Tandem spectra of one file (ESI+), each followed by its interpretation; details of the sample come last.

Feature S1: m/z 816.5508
> 50 %: m/z 184.0730
≤ 15 %: m/z 86.0963 [C5H12N+]
ID: Best ion formula, uncertain: C47H79NO8P+. The spectrum may be mixed. Eluted at 17.3 min. Collision energy 27.5.

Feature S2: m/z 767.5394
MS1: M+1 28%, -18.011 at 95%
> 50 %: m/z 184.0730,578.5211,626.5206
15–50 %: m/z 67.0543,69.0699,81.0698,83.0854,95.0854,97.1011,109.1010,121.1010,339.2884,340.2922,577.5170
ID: Ion formula C43H77NO8P+; adduct and structure open. Class: Glycerophospholipids. What was isolated is the M+1 isotope of that ion. Eluted at 17.3 min. Collision energy 27.5.

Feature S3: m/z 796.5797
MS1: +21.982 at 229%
> 50 %: m/z 184.0730
≤ 15 %: m/z 86.0963 [C5H12N+],162.9553
ID: Ion C45H83NO8P+, likely [M+H]+ of C45H82NO8P; structure open. Class: Glycerophospholipids. Eluted at 17.2 min. Collision energy 27.5.

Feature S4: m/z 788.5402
> 50 %: m/z 184.0730
15–50 %: m/z 185.0766,186.0774
≤ 15 %: m/z 86.0963 [C5H12N+],187.0806,603.5331 [C39H71O4+]
ID: Likely the lipid PS 36:2 (C42H78NO10P, [M+H]+). The spectrum may be mixed. Eluted at 17.3 min. Collision energy 27.5.

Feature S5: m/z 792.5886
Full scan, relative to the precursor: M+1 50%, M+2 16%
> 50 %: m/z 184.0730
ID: Likely the lipid PC O-38:6 (C46H82NO7P, [M+H]+). Eluted at 17.3 min. Collision energy 27.5.

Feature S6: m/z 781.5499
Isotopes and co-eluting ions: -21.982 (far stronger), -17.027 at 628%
> 50 %: m/z 184.0730
15–50 %: m/z 146.9815
≤ 15 %: m/z 86.0963 [C5H12N+],598.4872
ID: Best ion formula, uncertain: C43H78N2O8P+. This ion alone may not settle the call. Eluted at 17.1 min. Collision energy 27.5.

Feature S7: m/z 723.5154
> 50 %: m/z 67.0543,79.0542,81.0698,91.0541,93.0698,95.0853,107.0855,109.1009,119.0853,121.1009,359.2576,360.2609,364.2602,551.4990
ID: Small ions: 121.1009 C9H13+, 119.0853 C9H11+, 109.1009 C8H13+, 107.0855 C8H11+, 95.0853 C7H11+, 93.0698 C7H9+, 91.0541 C7H7+, 81.0698 C6H9+, 79.0542 C6H7+, 67.0543 C5H7+. Possible markers: 91.0541 (benzyl or tropylium). Formula: undetermined. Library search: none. Eluted at 17.2 min. Collision energy 27.5.

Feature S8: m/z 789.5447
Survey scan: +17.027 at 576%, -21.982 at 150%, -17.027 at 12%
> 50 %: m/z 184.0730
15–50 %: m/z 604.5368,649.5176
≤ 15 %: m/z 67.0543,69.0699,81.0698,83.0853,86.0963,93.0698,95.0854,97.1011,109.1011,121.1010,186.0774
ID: Likely the lipid PS 36:2 (C42H78NO10P, [M+H]+). What was isolated is the M+1 isotope of that ion. Eluted at 17.3 min. Collision energy 27.5.

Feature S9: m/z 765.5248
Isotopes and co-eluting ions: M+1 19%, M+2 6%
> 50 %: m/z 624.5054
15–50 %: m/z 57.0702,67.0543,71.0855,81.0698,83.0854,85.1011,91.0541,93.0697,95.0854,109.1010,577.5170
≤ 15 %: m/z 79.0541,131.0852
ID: Ion formula C43H75NO8P+; adduct and structure open. Class: Glycerophospholipids. What was isolated is the M+1 isotope of that ion. Eluted at 17.3 min. Collision energy 27.5.

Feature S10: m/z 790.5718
> 50 %: m/z 184.0730
15–50 %: m/z 649.5173
≤ 15 %: m/z 81.0698 [C6H9+],86.0964 [C5H12N+],93.0698 [C7H9+],95.0854 [C7H11+]
ID: Likely the lipid PC O-38:7 (C46H80NO7P, [M+H]+). The spectrum may be mixed. Eluted at 17.3 min. Collision energy 27.5.

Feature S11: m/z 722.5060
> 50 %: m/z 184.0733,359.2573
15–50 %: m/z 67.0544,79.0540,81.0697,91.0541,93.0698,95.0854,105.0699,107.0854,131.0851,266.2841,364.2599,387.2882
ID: Small ions: 131.0851 C10H11+, 107.0854 C8H11+, 105.0699 C8H9+, 95.0854 C7H11+, 93.0698 C7H9+, 91.0541 C7H7+, 81.0697 C6H9+, 79.0540 C6H7+, 67.0544 C5H7+. Possible markers: 91.0541 (benzyl or tropylium). Formula: undetermined. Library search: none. Eluted at 17.3 min. Collision energy 27.5.

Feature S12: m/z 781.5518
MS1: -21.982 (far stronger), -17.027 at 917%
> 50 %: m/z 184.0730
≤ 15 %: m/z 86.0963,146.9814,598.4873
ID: Ion formula C42H80NNaO8P+; adduct and structure open. Class: Glycerophospholipids. What was isolated is the M+1 isotope of that ion. Eluted at 17.3 min. Collision energy 27.5.

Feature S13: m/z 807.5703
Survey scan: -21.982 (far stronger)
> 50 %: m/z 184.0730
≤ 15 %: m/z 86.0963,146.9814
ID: Likely the lipid PC 38:6 (C46H80NO8P, [M+H]+). What was isolated is the M+1 isotope of that ion. Eluted at 17.1 min. Collision energy 27.5.

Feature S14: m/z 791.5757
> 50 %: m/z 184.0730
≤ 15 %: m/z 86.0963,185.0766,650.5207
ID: Likely the lipid PC O-38:7 (C46H80NO7P, [M+H]+). What was isolated is the M+1 isotope of that ion. The spectrum may be mixed. Eluted at 17.3 min. Collision energy 27.5.

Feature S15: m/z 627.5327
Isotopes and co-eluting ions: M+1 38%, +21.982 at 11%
> 50 %: m/z 57.0702 [C4H9+],71.0855 [C5H11+],81.0698 [C6H9+],95.0854 [C7H11+],341.3041 [C21H41O3+]
15–50 %: m/z 67.0544 [C5H7+],83.0854 [C6H11+],85.1011 [C6H13+],91.0540 [C7H7+],93.0697 [C7H9+],105.0698 [C8H9+],109.1010 [C8H13+],119.0854 [C9H11+],133.1009 [C10H13+]
ID: Best ion formula, uncertain: C41H71O4+. Eluted at 17.2 min. Collision energy 27.5.

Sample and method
Acquired on: Thermo Q Exactive Orbitrap
Method: positive mode
Run type: pooled QC
Run details: sample source: Heart; treatment: Control Diet; material: Heart
Dataset: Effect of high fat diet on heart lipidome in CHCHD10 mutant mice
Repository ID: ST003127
